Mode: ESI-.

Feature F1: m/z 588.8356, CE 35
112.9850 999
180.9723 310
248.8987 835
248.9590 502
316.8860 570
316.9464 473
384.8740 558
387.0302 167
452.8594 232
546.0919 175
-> Reads as inorganic or metal-containing ion. (p = 0.80) The spectrum may be mixed. It comes off at 0.1 min.

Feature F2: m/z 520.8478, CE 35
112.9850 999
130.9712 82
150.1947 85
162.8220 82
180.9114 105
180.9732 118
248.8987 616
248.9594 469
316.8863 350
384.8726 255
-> Reads as inorganic or metal-containing ion. (p = 0.80) The spectrum may be mixed. It comes off at 0.1 min.

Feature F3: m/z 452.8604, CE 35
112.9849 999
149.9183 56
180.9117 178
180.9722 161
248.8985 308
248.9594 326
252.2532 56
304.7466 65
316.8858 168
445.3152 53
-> Reads as inorganic or metal-containing ion. (p = 0.80) The spectrum may be mixed. It comes off at 0.1 min.

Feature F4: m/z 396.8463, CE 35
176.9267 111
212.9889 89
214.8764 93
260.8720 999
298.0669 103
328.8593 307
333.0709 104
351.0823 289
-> Reads as inorganic or metal-containing ion. (p = 0.80) The spectrum may be mixed. It comes off at 0.1 min.

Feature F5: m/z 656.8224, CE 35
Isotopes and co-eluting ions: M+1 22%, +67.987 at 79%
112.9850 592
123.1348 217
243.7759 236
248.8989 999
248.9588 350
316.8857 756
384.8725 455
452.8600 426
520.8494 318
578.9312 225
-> Reads as inorganic or metal-containing ion. (p = 0.80). It comes off at 0.1 min.

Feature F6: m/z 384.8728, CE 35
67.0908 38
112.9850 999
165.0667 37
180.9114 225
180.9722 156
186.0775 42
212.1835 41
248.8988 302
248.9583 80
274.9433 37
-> Reads as inorganic or metal-containing ion. (p = 0.80) The spectrum may be mixed. It comes off at 0.1 min.

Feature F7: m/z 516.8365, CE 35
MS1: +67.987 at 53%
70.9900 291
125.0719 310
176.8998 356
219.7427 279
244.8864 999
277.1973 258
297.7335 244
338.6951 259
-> Reads as inorganic or metal-containing ion. (p = 0.65). It comes off at 0.1 min.

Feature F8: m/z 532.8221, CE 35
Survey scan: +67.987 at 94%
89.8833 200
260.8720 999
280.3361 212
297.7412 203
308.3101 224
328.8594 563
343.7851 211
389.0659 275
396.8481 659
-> Reads as inorganic or metal-containing ion. A better scan would help confirm this. (p = 0.78). It comes off at 0.2 min.

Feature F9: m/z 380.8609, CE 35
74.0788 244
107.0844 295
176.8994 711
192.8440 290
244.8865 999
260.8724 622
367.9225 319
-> Reads as inorganic or metal-containing ion. A better scan would help confirm this. (p = 0.78) The spectrum may be mixed. It comes off at 0.2 min.

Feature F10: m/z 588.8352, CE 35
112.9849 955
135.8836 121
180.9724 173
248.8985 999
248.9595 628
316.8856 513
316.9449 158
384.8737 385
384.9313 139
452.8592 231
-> Reads as inorganic or metal-containing ion. (p = 0.80) The spectrum may be mixed. It comes off at 0.2 min.

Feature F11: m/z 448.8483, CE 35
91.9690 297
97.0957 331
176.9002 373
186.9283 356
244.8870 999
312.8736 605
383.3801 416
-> Reads as inorganic or metal-containing ion. (p = 0.80) The spectrum may be mixed. It comes off at 0.2 min.

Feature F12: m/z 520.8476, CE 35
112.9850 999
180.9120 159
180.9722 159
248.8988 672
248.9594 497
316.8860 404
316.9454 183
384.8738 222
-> Reads as inorganic or metal-containing ion. (p = 0.80) The spectrum may be mixed. It comes off at 0.2 min.

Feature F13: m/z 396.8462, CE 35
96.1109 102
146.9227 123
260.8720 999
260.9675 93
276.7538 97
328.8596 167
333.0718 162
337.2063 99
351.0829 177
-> Reads as inorganic or metal-containing ion. (p = 0.80) The spectrum may be mixed. It comes off at 0.2 min.

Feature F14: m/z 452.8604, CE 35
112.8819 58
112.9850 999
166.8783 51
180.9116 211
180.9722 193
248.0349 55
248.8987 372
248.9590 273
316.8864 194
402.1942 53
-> Reads as inorganic or metal-containing ion. (p = 0.80) The spectrum may be mixed. It comes off at 0.2 min.

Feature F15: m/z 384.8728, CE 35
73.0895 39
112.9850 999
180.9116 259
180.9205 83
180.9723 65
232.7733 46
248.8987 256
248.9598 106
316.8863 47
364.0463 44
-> Reads as inorganic or metal-containing ion. (p = 0.80) The spectrum may be mixed. It comes off at 0.2 min.

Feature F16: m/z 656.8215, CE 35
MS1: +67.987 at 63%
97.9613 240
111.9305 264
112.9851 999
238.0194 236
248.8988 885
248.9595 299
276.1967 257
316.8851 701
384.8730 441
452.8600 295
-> Reads as inorganic or metal-containing ion. (p = 0.80). It comes off at 0.2 min.

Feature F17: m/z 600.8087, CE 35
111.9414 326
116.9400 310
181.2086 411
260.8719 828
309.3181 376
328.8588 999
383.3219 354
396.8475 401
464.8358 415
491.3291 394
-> Reads as inorganic or metal-containing ion. (p = 0.65) The spectrum may be mixed. It comes off at 0.2 min.

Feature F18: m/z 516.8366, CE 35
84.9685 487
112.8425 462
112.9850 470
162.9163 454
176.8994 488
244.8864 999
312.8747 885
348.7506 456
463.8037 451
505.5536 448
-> Reads as inorganic or metal-containing ion. (p = 0.65) The spectrum may be mixed. It comes off at 0.2 min.

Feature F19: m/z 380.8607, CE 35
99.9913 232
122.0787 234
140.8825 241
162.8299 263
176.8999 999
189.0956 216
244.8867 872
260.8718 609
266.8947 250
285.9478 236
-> Reads as inorganic or metal-containing ion. A better scan would help confirm this. (p = 0.77) The spectrum may be mixed. It comes off at 0.2 min.

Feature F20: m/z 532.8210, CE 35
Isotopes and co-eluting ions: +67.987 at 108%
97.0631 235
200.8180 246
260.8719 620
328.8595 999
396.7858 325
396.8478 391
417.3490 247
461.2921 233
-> Reads as inorganic or metal-containing ion. (p = 0.80). It comes off at 0.2 min.

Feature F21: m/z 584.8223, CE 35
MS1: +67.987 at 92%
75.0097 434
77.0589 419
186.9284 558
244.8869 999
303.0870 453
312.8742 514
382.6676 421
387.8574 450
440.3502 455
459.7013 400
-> Reads as inorganic or metal-containing ion. (p = 0.65). It comes off at 0.2 min.

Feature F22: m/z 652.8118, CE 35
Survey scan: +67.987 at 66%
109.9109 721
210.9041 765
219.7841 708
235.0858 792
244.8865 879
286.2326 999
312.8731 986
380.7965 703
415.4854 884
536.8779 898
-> Reads as inorganic or metal-containing ion. (p = 0.65). It comes off at 0.2 min.

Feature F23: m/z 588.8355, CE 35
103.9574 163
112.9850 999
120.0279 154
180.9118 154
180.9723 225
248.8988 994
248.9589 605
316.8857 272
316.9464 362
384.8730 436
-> Reads as inorganic or metal-containing ion. (p = 0.80) The spectrum may be mixed. It comes off at 0.2 min.

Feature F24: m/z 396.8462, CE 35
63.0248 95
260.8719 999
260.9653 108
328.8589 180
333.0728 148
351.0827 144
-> Reads as inorganic or metal-containing ion. (p = 0.80) The spectrum may be mixed. It comes off at 0.2 min.

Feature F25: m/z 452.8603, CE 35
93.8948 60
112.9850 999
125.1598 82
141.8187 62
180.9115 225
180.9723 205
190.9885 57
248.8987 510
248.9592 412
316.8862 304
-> Reads as inorganic or metal-containing ion. (p = 0.80) The spectrum may be mixed. It comes off at 0.2 min.

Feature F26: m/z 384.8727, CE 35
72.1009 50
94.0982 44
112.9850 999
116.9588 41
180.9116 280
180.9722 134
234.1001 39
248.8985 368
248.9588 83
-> Reads as inorganic or metal-containing ion. (p = 0.80) The spectrum may be mixed. It comes off at 0.3 min.

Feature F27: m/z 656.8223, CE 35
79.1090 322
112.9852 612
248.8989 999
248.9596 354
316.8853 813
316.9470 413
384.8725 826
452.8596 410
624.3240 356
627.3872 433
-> Reads as inorganic or metal-containing ion. (p = 0.80) The spectrum may be mixed. It comes off at 0.3 min.

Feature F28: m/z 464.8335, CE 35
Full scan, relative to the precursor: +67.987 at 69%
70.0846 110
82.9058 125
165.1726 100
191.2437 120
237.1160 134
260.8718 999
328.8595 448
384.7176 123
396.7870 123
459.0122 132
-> Reads as inorganic or metal-containing ion. (p = 0.65). It comes off at 0.3 min.

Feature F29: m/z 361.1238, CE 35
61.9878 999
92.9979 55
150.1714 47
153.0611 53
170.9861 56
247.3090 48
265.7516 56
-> Candidate ion formulas, none certain: C18H21N2O4S- (72% of fragment height). It comes off at 0.3 min.

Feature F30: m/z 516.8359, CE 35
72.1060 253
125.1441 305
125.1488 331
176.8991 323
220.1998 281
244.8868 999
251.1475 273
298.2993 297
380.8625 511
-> Reads as inorganic or metal-containing ion. A better scan would help confirm this. (p = 0.78) The spectrum may be mixed. It comes off at 0.3 min.

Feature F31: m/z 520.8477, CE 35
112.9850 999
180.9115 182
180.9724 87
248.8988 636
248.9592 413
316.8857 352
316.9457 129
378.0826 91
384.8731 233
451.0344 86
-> Reads as inorganic or metal-containing ion. (p = 0.80) The spectrum may be mixed. It comes off at 0.3 min.

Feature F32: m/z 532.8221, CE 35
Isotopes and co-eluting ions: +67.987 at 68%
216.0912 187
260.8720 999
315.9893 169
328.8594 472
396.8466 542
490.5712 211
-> Reads as inorganic or metal-containing ion. A better scan would help confirm this. (p = 0.78). It comes off at 0.3 min.

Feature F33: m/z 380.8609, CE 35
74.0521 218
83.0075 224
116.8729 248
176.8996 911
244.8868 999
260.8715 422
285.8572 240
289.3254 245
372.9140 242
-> Reads as inorganic or metal-containing ion. A better scan would help confirm this. (p = 0.78) The spectrum may be mixed. It comes off at 0.3 min.

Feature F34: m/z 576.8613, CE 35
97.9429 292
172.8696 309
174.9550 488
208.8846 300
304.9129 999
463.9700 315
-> Reads as inorganic or metal-containing ion. (p = 0.65). It comes off at 0.3 min.

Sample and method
Organism or sample type: Homo sapiens
MS platform: Obitrap ID-X Tribrid
Time: 872 days post-mortem
Method: HILIC, negative ESI, metabolomics
Material: tibial bone
Clinical group: deceased body donor
Decomposition stage: Skeletonised
Dataset: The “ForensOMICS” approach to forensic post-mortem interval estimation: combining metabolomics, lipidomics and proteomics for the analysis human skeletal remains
